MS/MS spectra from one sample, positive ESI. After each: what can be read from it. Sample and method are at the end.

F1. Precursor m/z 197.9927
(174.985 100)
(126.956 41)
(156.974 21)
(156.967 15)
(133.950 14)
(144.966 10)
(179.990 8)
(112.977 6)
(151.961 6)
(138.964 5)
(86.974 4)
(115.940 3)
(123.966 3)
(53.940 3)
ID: Reads as inorganic or metal-containing ion. Estimated probability 0.80. RT 24.6 min.

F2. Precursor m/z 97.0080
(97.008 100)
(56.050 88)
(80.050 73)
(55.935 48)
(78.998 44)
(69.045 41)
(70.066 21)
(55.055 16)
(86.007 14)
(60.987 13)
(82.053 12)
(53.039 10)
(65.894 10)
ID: Precursor loses H2O to 78.998, 2 H2O to 60.987. RT 24.6 min.

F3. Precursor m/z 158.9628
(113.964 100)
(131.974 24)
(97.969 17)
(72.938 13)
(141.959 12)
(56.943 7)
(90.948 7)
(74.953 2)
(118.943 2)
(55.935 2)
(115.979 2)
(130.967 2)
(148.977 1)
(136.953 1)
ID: Reads as inorganic or metal-containing ion. Estimated probability 0.80. RT 24.7 min.

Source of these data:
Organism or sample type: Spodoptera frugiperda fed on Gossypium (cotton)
Acquired on: Q Exactive
Preparation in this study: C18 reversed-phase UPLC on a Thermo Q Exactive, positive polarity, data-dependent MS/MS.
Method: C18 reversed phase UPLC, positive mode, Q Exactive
Material: larval midgut content
Project: Massive Cotton pos gutcontent faeces
Repository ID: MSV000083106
